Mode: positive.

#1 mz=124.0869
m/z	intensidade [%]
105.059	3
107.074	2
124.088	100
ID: Composition C6H10N3+; not identified further. A better scan would help confirm this. Retention time: 8.7 min.

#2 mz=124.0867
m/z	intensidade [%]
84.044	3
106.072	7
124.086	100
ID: Composition C6H10N3+; not identified further. A better scan would help confirm this. Retention time: 8.7 min.

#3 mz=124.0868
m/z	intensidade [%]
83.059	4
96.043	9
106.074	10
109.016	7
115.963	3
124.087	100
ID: Best ion formula, uncertain: C6H10N3+. Retention time: 8.7 min.

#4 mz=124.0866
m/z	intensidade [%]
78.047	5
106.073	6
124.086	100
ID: Composition C6H10N3+; not identified further. A better scan would help confirm this. Retention time: 8.8 min.

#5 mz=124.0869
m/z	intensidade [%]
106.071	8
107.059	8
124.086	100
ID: Best ion formula, uncertain: C6H10N3+. A better scan would help confirm this. Retention time: 8.8 min.

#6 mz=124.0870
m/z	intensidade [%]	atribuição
84.055	6	C3H6N3+ (loss of C3H4)
107.078	5
124.087	100	C6H10N3+ (precursor)
ID: Ion C6H10N3+, likely [M+H]+ of C6H9N3; structure open. A better scan would help confirm this. Retention time: 8.8 min.

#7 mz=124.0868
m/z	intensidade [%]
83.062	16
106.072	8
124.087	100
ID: Composition C6H10N3+; not identified further. A better scan would help confirm this. Retention time: 8.9 min.

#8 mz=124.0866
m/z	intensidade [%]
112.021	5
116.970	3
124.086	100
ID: Composition C6H10N3+; not identified further. A better scan would help confirm this. Retention time: 8.7 min.

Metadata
Source given for the study: Homo sapiens
MS platform: maXis
Extract: SPE, 100% methanol elution
Medium: reinforced clostridial medium
Setting: anaerobic
Method: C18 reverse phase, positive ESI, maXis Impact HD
Strain: Prevotella melaninogenica D18
Material: culture supernatant
Study: HMP cultures full set
